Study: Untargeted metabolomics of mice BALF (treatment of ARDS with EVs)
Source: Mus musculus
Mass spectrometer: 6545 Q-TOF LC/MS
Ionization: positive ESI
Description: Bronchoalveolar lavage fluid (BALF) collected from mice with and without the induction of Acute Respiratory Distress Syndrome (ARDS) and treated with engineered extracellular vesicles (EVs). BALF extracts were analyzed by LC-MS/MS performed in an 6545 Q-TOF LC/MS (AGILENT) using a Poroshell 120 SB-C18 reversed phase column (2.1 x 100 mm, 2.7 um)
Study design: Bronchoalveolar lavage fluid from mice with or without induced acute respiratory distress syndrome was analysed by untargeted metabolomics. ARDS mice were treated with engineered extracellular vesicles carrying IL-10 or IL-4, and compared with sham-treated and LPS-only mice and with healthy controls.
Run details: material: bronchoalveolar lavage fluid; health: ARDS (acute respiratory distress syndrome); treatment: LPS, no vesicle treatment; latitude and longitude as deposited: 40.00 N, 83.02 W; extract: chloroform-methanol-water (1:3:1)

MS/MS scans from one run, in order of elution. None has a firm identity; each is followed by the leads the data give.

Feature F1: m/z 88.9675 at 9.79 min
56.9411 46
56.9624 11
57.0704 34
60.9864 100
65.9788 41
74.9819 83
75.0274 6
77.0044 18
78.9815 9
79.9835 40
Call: Likely inorganic or metal-containing ion. This scan alone may not settle the call. Confidence 0.69.

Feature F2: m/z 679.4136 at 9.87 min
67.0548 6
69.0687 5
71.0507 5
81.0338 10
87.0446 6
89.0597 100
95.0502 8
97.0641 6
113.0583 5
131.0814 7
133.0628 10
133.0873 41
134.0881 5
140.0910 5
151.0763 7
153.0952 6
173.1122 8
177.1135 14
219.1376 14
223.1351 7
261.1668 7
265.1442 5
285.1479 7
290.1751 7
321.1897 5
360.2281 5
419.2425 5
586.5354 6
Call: Likely HO-PEG15-OH, OCCOCCOCCOCCOCCOCCOCCOCCOCCOCCOCCOCCOCCOCCOCCO (C30H62O16, [M+H]+). Class: Organooxygen compounds. Confidence 0.89.
Structure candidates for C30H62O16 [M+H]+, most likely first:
- HO-PEG15-OH, OCCOCCOCCOCCOCCOCCOCCOCCOCCOCCOCCOCCOCCOCCOCCO: 0.89
- other: 0.11
Assigned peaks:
- m/z 67.0548 C5H7+
- m/z 81.0338 C5H5O+
- m/z 87.0446 C4H7O2+
- m/z 89.0597 C4H9O2+ from *CCOCCO
- m/z 95.0502 C6H7O+
- m/z 97.0641 C6H9O+
- m/z 133.0873 C6H13O3+ from *CCOCCOCCO
- m/z 151.0763 C9H11O2+
- m/z 177.1135 C8H17O4+ from *CCOCCOCCOCCO
- m/z 219.1376 C14H19O2+
- m/z 265.1442 C15H21O4+
- m/z 285.1479 C18H21O3+
- m/z 321.1897 C15H29O7+

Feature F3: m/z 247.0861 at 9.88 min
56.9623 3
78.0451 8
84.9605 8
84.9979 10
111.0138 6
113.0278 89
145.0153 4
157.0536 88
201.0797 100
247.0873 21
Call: Likely calcium adduct ion: CaC9H19O5+. Confidence 0.79.

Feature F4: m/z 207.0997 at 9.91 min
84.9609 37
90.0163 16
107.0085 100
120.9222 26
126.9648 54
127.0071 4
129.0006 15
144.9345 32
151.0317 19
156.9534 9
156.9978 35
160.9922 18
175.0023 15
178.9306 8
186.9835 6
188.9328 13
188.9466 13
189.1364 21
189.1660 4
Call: Best ion formula, uncertain: C10H16NaO3+. This ion alone may not settle the call. Some main peaks are unassigned, so the spectrum may be mixed.

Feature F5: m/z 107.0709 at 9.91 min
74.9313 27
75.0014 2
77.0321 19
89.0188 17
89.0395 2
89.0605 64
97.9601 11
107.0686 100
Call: Losses from the precursor: H2O to 89.0605. Formula: undetermined. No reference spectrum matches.

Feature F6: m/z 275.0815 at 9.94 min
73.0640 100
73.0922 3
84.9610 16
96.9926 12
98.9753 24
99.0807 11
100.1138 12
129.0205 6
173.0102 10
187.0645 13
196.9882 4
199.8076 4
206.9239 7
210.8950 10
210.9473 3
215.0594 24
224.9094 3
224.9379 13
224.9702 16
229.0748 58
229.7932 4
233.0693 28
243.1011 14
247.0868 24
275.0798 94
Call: Likely calcium adduct ion: CaC10H19O6+. Confidence 0.63.

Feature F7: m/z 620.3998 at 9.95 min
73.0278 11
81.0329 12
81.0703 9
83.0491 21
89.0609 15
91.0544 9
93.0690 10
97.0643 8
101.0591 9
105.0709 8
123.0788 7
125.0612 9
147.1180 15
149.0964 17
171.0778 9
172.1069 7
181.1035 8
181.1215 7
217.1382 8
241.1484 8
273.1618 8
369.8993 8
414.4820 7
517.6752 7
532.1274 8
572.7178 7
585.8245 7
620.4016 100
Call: Formula: undetermined. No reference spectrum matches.

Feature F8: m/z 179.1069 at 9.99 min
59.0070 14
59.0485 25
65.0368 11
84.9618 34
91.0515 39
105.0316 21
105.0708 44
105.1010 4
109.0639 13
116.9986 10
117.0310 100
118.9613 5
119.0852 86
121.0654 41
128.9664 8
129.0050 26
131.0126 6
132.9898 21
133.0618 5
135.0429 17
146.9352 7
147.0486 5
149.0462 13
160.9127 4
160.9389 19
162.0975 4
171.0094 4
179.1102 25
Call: Ion C11H15O2+, likely [M+H]+ of C11H14O2; structure open. Some main peaks are unassigned, so the spectrum may be mixed.

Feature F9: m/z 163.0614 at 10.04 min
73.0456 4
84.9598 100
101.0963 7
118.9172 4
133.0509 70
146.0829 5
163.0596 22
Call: Best ion formula, uncertain: C6H11O5+. Some main peaks are unassigned, so the spectrum may be mixed.

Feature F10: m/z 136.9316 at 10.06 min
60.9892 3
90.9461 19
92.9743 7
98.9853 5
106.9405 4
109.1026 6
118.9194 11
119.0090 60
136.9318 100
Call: Likely inorganic or metal-containing ion. Confidence 0.80.

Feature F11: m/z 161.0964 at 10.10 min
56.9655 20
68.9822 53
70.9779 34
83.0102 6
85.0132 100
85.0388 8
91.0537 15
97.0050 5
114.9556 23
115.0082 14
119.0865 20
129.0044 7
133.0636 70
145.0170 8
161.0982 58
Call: Losses from the precursor: C2H4 to 133.0636, C2H2O to 119.0865. Formula: undetermined. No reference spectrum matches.

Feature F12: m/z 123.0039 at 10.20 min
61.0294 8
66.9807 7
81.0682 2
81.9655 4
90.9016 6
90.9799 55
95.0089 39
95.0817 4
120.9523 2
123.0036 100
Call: Likely inorganic or metal-containing ion. Confidence 0.80.

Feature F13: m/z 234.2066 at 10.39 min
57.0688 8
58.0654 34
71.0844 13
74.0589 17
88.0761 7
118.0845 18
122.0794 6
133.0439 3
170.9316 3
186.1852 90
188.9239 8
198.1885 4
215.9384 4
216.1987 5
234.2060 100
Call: [M+H]+ of C12H27NO3; best candidate, uncertain: N,N-bis(2-hydroxyethyl)octan-1-amine oxide, CCCCCCCC[N+]([O-])(CCO)CCO. Class: Organonitrogen compounds. Confidence 0.51.
Structure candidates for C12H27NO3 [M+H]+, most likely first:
- N,N-bis(2-hydroxyethyl)octan-1-amine oxide, CCCCCCCC[N+]([O-])(CCO)CCO: 0.51
- CCCCC(CC)C[N+]([O-])(CCO)CCO (in silico): 0.03
- other: 0.46
Assigned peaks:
- m/z 57.0688 C4H9+
- m/z 58.0654 C3H8N+
- m/z 71.0844 C5H11+
- m/z 74.0589 C3H8NO+
- m/z 88.0761 C4H10NO+
- m/z 186.1852 C11H24NO+ (loss of CH4O2)
- m/z 234.2060 precursor

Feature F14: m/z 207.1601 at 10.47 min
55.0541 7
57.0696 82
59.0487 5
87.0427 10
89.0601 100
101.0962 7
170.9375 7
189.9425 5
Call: Likely Triethylene glycol monobutyl ether, CCCCOCCOCCOCCO (C10H22O4, [M+H]+). Class: Organooxygen compounds. Confidence 0.89.
Structure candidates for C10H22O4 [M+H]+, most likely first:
- Triethylene glycol monobutyl ether, CCCCOCCOCCOCCO: 0.89
- other: 0.11
Assigned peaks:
- m/z 55.0541 C4H7+
- m/z 57.0696 C4H9+ from *CCCC
- m/z 59.0487 C3H7O+
- m/z 89.0601 C4H9O2+ from *CCOCCO
- m/z 101.0962 C6H13O+ from *CCOCCCC

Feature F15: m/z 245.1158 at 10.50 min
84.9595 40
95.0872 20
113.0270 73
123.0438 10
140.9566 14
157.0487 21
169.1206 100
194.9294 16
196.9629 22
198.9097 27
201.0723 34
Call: Best ion formula, uncertain: C10H22KO4+. This ion alone may not settle the call. Some main peaks are unassigned, so the spectrum may be mixed.
